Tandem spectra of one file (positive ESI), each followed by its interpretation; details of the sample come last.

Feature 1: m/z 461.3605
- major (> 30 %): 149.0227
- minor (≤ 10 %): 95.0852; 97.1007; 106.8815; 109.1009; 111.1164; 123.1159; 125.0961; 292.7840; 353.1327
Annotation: C29H49O4+; most likely C29H48O4 as [M+H]+. No structure assigned. Likely class: Benzene and substituted derivatives. Eluted at 66.4 min.
Annotated peaks: 95.0852 C7H11+; 97.1007 C7H13+; 109.1009 C8H13+; 111.1164 C8H15+; 123.1159 C9H15+; 149.0227 C8H5O3+
Structure candidates for C29H48O4 [M+H]+, most likely first: 1-O-decyl 2-O-undecyl benzene-1,2-dicarboxylate, CCCCCCCCCCCOC(=O)c1ccccc1C(=O)OCCCCCCCCCC: 0.19; 2-henicosoxycarbonylbenzoic acid, CCCCCCCCCCCCCCCCCCCCCOC(=O)c1ccccc1C(=O)O: 0.07; 1-O-decyl 2-O-(9-methyldecyl) benzene-1,2-dicarboxylate, CCCCCCCCCCOC(=O)c1ccccc1C(=O)OCCCCCCCCC(C)C: 0.03; none of these: 0.71

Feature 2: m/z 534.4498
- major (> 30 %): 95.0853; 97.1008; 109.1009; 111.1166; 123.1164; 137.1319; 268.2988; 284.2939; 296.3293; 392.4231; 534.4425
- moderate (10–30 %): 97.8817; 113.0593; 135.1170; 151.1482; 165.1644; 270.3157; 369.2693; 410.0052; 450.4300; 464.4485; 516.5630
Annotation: Ranked ion formulas (unconfirmed): C33H60NO4+ (score 0.77, explains 82%). Assuming C33H60NO4+: peaks explained: 450.4300 C29H56NO2+, 392.4231 C27H54N+, 296.3293 C20H42N+, 284.2939 C18H38NO+, 270.3157 C18H40N+, 268.2988 C18H38N+, 151.1482 C11H19+, 137.1319 C10H17+, 135.1170 C10H15+, 123.1164 C9H15+, 113.0593 C6H9O2+, 111.1166 C8H15+, 109.1009 C8H13+, 97.1008 C7H13+, 95.0853 C7H11+. Eluted at 64.6 min.

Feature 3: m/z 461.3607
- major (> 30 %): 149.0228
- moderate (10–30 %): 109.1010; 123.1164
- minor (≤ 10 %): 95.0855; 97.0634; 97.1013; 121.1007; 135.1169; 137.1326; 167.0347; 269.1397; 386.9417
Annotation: C29H49O4+; most likely C29H48O4 as [M+H]+. No structure assigned. Likely class: Benzene and substituted derivatives. Eluted at 64.8 min.
Annotated peaks: 95.0855 C7H11+; 97.1013 C7H13+; 109.1010 C8H13+; 123.1164 C9H15+; 135.1169 C10H15+; 149.0228 C8H5O3+
Structure candidates for C29H48O4 [M+H]+, most likely first: 1-O-decyl 2-O-undecyl benzene-1,2-dicarboxylate, CCCCCCCCCCCOC(=O)c1ccccc1C(=O)OCCCCCCCCCC: 0.19; 2-henicosoxycarbonylbenzoic acid, CCCCCCCCCCCCCCCCCCCCCOC(=O)c1ccccc1C(=O)O: 0.07; 1-O-decyl 2-O-(9-methyldecyl) benzene-1,2-dicarboxylate, CCCCCCCCCCOC(=O)c1ccccc1C(=O)OCCCCCCCCC(C)C: 0.03; none of these: 0.71

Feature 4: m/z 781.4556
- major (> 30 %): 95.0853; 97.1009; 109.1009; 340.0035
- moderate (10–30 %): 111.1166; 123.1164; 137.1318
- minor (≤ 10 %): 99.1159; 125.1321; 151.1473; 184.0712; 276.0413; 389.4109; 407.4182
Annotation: Low-mass fragments fit 151.1473 C11H19+, 137.1318 C10H17+, 125.1321 C9H17+, 123.1164 C9H15+, 111.1166 C8H15+, 109.1009 C8H13+, 97.1009 C7H13+, 95.0853 C7H11+. Eluted at 65.5 min.

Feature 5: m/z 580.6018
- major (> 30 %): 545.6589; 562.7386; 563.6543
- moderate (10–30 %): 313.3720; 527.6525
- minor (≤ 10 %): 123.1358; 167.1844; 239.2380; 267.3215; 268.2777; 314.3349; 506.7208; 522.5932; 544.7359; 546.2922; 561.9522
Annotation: Tentative composition C38H78NO2+. This scan alone may not settle the call. Eluted at 64.0 min.

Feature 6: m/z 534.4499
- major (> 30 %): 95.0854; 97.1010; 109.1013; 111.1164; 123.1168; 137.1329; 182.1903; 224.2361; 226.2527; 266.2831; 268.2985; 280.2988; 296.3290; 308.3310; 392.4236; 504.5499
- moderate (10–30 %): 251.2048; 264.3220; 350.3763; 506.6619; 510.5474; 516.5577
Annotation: Tentative composition C33H60NO4+. Eluted at 65.7 min.
Annotated peaks: 95.0854 C7H11+; 97.1010 C7H13+; 109.1013 C8H13+; 111.1164 C8H15+; 123.1168 C9H15+; 137.1329 C10H17+; 182.1903 C12H24N+; 224.2361 C15H30N+; 226.2527 C15H32N+; 266.2831 C18H36N+; 268.2985 C18H38N+; 280.2988 C19H38N+; 296.3290 C20H42N+; 308.3310 C21H42N+; 350.3763 C24H48N+; 392.4236 C27H54N+

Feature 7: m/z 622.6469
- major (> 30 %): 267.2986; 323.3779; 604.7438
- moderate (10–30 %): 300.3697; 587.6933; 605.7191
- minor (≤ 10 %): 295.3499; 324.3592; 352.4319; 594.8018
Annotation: Tentative composition C41H84NO2+. This scan alone may not settle the call. Eluted at 65.6 min.

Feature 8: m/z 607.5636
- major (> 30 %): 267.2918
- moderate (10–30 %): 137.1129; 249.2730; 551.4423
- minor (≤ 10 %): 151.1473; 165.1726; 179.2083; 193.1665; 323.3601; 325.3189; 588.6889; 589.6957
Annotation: Composition C39H75O4+; not identified further. This scan alone may not settle the call. Eluted at 64.8 min.

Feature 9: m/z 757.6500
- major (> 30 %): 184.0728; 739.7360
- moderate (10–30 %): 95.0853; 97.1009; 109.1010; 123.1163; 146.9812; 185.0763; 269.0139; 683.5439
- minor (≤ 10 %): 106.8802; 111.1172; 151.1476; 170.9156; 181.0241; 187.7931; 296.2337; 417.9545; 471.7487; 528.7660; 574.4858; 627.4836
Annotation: Low-mass fragments fit 151.1476 C11H19+, 123.1163 C9H15+, 111.1172 C8H15+, 109.1010 C8H13+, 97.1009 C7H13+, 95.0853 C7H11+. Eluted at 65.6 min.

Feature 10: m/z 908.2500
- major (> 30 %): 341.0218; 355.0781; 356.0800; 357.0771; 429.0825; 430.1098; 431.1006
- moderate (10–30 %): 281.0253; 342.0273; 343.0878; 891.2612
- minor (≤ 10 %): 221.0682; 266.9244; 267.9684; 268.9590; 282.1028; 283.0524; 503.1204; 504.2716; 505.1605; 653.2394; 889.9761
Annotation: Likely siloxane background ion. This scan alone may not settle the call. Eluted at 65.9 min.

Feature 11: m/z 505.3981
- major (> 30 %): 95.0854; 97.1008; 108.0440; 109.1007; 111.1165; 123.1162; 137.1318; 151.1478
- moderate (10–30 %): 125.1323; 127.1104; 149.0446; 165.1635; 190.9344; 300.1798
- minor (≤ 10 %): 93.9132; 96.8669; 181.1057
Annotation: Ranked ion formulas (unconfirmed): C30H53N2O4+ (score 0.77, explains 77%). Top candidate: [M+H]+ of C30H52N2O4. Assuming C30H53N2O4+: assigned ions: 165.1635 C12H21+, 151.1478 C11H19+, 137.1318 C10H17+, 127.1104 C8H15O+, 125.1323 C9H17+, 123.1162 C9H15+, 111.1165 C8H15+, 109.1007 C8H13+, 108.0440 C6H6NO+, 97.1008 C7H13+, 95.0854 C7H11+. Eluted at 64.2 min.

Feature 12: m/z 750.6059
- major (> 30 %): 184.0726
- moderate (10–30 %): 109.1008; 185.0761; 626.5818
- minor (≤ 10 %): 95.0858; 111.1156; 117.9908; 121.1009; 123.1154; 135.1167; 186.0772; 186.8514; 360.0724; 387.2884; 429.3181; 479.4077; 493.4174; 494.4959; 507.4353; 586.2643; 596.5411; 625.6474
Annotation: Low-mass fragments fit 135.1167 C10H15+, 121.1009 C9H13+, 109.1008 C8H13+, 95.0858 C7H11+. Eluted at 66.5 min.

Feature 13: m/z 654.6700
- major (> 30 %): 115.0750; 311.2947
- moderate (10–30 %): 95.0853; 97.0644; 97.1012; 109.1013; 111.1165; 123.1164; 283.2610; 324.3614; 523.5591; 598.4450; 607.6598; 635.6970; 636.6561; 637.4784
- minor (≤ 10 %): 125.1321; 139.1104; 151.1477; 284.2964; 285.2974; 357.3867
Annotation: Ranked ion formulas (unconfirmed): C42H88NO3+ (score 0.70, explains 73%). Top candidate: [M+H]+ of C42H87NO3. Assuming C42H88NO3+: fragments: 324.3614 C22H46N+, 311.2947 C20H39O2+, 283.2610 C18H35O2+, 151.1477 C11H19+, 139.1104 C9H15O+, 125.1321 C9H17+, 123.1164 C9H15+, 115.0750 C6H11O2+, 111.1165 C8H15+, 109.1013 C8H13+, 97.1012 C7H13+, 97.0644 C6H9O+, 95.0853 C7H11+. Eluted at 66.4 min.

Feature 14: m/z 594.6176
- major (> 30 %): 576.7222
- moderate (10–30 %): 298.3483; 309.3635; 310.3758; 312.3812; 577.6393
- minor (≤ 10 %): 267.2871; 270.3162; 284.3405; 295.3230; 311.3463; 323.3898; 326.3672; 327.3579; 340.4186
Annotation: Composition C39H80NO2+; not identified further. This scan alone may not settle the call. Some main peaks are unassigned, so the spectrum may be mixed. Eluted at 64.4 min.

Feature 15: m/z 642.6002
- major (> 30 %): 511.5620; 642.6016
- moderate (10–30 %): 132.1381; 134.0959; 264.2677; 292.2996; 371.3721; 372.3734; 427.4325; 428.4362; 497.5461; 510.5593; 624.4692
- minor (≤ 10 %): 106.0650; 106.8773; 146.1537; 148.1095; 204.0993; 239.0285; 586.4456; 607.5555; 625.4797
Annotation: Tentative composition C39H80NO5+. Eluted at 64.8 min.

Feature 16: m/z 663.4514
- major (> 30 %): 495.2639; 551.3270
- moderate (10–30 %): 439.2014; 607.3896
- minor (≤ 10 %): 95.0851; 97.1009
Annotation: [M+H]+ of C42H63O4P; probably Tris(2,4-di-tert-butylphenyl)phosphate, CC(C)(C)c1ccc(OP(=O)(Oc2ccc(C(C)(C)C)cc2C(C)(C)C)Oc2ccc(C(C)(C)C)cc2C(C)(C)C)c(C(C)(C)C)c1 or a near isomer. Likely class: Organic phosphoric acids and derivatives. Eluted at 65.8 min.
Annotated peaks: 439.2014 C26H32O4P+; 495.2639 C30H40O4P+; 551.3270 C34H48O4P+; 607.3896 C38H56O4P+ loss of C4H8
Structure candidates for C42H63O4P [M+H]+, most likely first: Tris(2,4-di-tert-butylphenyl)phosphate, CC(C)(C)c1ccc(OP(=O)(Oc2ccc(C(C)(C)C)cc2C(C)(C)C)Oc2ccc(C(C)(C)C)cc2C(C)(C)C)c(C(C)(C)C)c1: 0.40; tris(3,5-ditert-butylphenyl) phosphate, CC(C)(C)c1cc(OP(=O)(Oc2cc(C(C)(C)C)cc(C(C)(C)C)c2)Oc2cc(C(C)(C)C)cc(C(C)(C)C)c2)cc(C(C)(C)C)c1: 0.04; none of these: 0.56

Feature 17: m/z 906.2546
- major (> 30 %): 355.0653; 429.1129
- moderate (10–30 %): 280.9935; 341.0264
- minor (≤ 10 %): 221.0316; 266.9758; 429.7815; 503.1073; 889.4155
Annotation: Likely siloxane background ion. This scan alone may not settle the call. Eluted at 65.9 min.

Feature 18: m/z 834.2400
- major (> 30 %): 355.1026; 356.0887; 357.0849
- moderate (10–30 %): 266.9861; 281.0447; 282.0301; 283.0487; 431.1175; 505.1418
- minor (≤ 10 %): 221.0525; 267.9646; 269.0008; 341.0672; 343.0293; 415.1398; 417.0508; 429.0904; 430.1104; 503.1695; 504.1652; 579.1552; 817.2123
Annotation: Tentative composition C38H44NO20+. This scan alone may not settle the call. Eluted at 64.6 min.
Annotated peaks: 266.9861 C6H5NO11+•; 281.0447 C16H9O5+; 282.0301 C4H12NO13+; 355.1026 C16H19O9+; 357.0849 C18H15NO7+•; 430.1104 C21H20NO9+; 431.1175 C18H23O12+; 503.1695 C29H27O8+; 504.1652 C28H26NO8+; 505.1418 C20H27NO14+•; 579.1552 C23H31O17+; 817.2123 C38H41O20+ loss of NH3

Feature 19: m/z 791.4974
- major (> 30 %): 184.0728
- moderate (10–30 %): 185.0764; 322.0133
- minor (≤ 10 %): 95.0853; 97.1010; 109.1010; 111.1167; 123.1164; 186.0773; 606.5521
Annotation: Low-mass fragments fit 123.1164 C9H15+, 109.1010 C8H13+, 97.1010 C7H13+, 95.0853 C7H11+. Eluted at 65.0 min.

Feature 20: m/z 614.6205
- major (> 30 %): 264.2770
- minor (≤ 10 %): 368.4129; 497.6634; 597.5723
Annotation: Tentative composition C42H80NO+. This scan alone may not settle the call. Some main peaks are unassigned, so the spectrum may be mixed. Eluted at 65.4 min.

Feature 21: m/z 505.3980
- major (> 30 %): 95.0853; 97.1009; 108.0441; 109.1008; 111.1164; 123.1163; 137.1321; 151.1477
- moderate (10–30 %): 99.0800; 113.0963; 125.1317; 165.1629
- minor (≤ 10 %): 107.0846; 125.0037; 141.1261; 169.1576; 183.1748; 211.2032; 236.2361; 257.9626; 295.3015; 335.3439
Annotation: Ranked ion formulas (unconfirmed): C30H53N2O4+ (score 0.72, explains 92%). Top candidate: [M+H]+ of C30H52N2O4. Assuming C30H53N2O4+: fragment formulas: 236.2361 C16H30N+, 183.1748 C12H23O+, 169.1576 C11H21O+, 165.1629 C12H21+, 151.1477 C11H19+, 141.1261 C9H17O+, 137.1321 C10H17+, 125.1317 C9H17+, 123.1163 C9H15+, 113.0963 C7H13O+, 111.1164 C8H15+, 109.1008 C8H13+, 108.0441 C6H6NO+, 107.0846 C8H11+, 99.0800 C6H11O+, 97.1009 C7H13+, 95.0853 C7H11+. Eluted at 65.3 min.

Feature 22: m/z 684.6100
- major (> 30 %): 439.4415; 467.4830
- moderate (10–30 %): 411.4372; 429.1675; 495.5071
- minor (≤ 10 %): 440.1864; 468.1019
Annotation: Composition C41H82NO6+; not identified further. This scan alone may not settle the call. Eluted at 65.6 min.

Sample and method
Sample origin: Homo sapiens
Instrument: LTQ Orbitrap Velos
Time: 0 h
Material: primary lung fibroblasts
Method: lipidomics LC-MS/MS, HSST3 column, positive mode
Treatment: icMERS-CoV infection
Dataset: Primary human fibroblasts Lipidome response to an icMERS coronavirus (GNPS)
